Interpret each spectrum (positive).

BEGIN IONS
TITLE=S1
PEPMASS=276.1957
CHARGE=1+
64.046 45
177.128 108 C12H17O+ (C5H9NO lost)
183.937 44
233.191 107 C16H25O+ (HNCO lost)
234.129 49
234.186 999 C15H24NO+ (C2H2O lost)
234.952 268
252.925 75
270.936 67
END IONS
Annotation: Best ion formula, uncertain: C17H26NO2+. This spectrum alone may not be enough to confirm it. Confidence 0.74. It comes off at 19.2 min. CE 35.

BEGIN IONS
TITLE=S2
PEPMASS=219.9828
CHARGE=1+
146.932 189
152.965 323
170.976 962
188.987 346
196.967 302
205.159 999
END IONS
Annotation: Likely inorganic or metal-containing ion. Confidence 0.80. It comes off at 22.1 min. CE 35.

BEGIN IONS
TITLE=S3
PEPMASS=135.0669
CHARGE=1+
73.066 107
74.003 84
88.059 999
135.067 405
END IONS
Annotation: Best ion formula, uncertain: C6H7N4+. Some main peaks are unassigned, so the spectrum may be mixed. It comes off at 17.1 min. CE 35.

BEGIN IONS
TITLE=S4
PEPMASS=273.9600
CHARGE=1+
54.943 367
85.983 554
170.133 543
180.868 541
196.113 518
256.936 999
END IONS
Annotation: Likely inorganic or metal-containing ion. Confidence 0.65. It comes off at 17.7 min. CE 35.

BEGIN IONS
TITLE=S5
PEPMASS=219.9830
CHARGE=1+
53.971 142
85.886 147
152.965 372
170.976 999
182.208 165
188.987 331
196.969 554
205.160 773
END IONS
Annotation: Likely inorganic or metal-containing ion. Confidence 0.80. It comes off at 20.8 min. CE 35.

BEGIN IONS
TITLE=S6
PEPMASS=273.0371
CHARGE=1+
65.040 78 C5H5+
69.034 69 C4H5O+
83.050 178 C5H7O+
85.029 117 C4H5O2+
87.045 32
93.034 720 C6H5O+
97.029 245 C5H5O2+
98.985 334 H4O4P+
111.038 40
111.045 265 C6H7O2+
115.039 70 C5H7O3+
121.029 656 C7H5O2+
127.040 32
139.039 737 C7H7O3+
140.995 299 C2H6O5P+
147.066 39
157.050 30
163.016 77 C5H8O4P+
191.011 364 C6H8O5P+ (CH6O4 lost)
212.095 999
219.006 418 C7H8O6P+ (3 H2O lost)
267.013 30
END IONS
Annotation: Ion C7H14O9P+, likely [M+H]+ of C7H13O9P; structure open. Confidence 0.89. It comes off at 9.5 min. CE 35.
Possible structures (probability): C=C(C(=O)O)C(O)C(O)C(O)COP(=O)(O)O as [M+H]+ (in silico) (0.07) | Sedoheptulose 7-phosphate, O=C(CO)C(O)C(O)C(O)C(O)COP(=O)(O)O as [M+H-H2O]+ (0.03) | something else (0.90)

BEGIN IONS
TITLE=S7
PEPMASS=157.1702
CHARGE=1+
58.066 214 C3H8N+ (C6H13N lost)
84.081 18
111.075 44
140.144 820 C9H18N+ (NH3 lost)
157.170 999 precursor
END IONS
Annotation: Tentatively 4-Amino-2,2,6,6-tetramethylpyridine, CC1(C)CC(N)CC(C)(C)N1 (C9H20N2, [M+H]+). Class: Piperidines. Confidence 0.63. It comes off at 10.8 min. CE 35.
Possible structures for C9H20N2 [M+H]+ (probability): 4-Amino-2,2,6,6-tetramethylpyridine, CC1(C)CC(N)CC(C)(C)N1 (0.63) | something else (0.37)

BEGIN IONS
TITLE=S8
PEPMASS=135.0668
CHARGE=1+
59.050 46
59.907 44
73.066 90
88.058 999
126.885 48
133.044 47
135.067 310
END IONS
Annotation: Best ion formula, uncertain: C6H7N4+. Some main peaks are unassigned, so the spectrum may be mixed. It comes off at 21.5 min. CE 35.

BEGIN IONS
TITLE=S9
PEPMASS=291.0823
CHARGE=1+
54.910 37
74.024 140 C2H4NO2+
88.040 999 C3H6NO2+
98.052 41
116.035 282 C4H6NO3+
130.050 444 C5H8NO3+
134.045 562 C4H8NO4+
168.213 51
242.038 138
268.052 62
END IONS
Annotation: Best ion formula, uncertain: C10H15N2O8+. This ion alone may not settle the call. Confidence 0.71. It comes off at 10.3 min. CE 35.

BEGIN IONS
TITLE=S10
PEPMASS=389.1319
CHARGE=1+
81.034 55 C5H5O+
82.066 45 C5H8N+
84.081 281 C5H10N+
96.045 63 C5H6NO+
110.061 94 C6H8NO+
111.045 42 C6H7O2+
127.040 30
128.071 533 C6H10NO2+
130.087 308 C6H12NO2+
146.081 35
147.113 82 C6H15N2O2+
164.108 50 C10H14NO+
176.107 27
179.119 78 C10H15N2O+
180.102 71 C10H14NO2+
192.103 38
210.114 38
225.124 999 C11H17N2O3+
255.135 102
273.145 143
389.136 34 precursor
END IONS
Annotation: Ion C12H26N2O10P+, likely [M+H]+ of C12H25N2O10P; structure open. Confidence 0.81. It comes off at 9.4 min. CE 35.
Possible structures for C12H25N2O10P [M+H]+ (probability): Fructoselysine 6-phosphate, NC(CCCCNCC(=O)C(O)C(O)C(O)COP(=O)(O)O)C(=O)O (0.30) | NC(CCCCNCC(=O)C(OP(=O)(O)O)C(O)C(O)CO)C(=O)O (in silico) (0.05) | NCCCCC(NCC(=O)C(OP(=O)(O)O)C(O)C(O)CO)C(=O)O (0.04) | something else (0.61)

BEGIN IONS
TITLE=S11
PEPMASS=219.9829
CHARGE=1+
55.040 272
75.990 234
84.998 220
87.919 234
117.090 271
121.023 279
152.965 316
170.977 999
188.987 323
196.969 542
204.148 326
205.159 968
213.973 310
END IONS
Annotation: Likely inorganic or metal-containing ion. Confidence 0.80. It comes off at 18.2 min. CE 35.

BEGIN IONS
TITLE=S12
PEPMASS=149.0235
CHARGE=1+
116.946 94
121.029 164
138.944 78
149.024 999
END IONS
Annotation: The ion is C8H5O3+. Possibly formed in the source. It comes off at 21.7 min. CE 35.

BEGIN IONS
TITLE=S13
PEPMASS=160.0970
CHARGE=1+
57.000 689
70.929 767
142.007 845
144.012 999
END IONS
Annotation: Best ion formula, uncertain: C7H14NO3+. Some main peaks are unassigned, so the spectrum may be mixed. It comes off at 10.7 min. CE 35.

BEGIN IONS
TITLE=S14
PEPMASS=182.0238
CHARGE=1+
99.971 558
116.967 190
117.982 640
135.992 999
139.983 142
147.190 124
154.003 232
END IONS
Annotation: Likely inorganic or metal-containing ion. Confidence 0.80. It comes off at 18.4 min. CE 35.

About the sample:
Source: Mus musculus
Acquired on: Thermo Q Exactive Orbitrap
Sample metadata: material: fetal heart; health: diabetic pregnancy (hyperglycemic); genotype: Akita diabetic dam; treatment: 13C-glucose infusion of dam for 3 hours; time: embryonic day 15; chromatography: HILIC; SeQuant ZIC-HILIC (150 x 2.1mm,5um)
Data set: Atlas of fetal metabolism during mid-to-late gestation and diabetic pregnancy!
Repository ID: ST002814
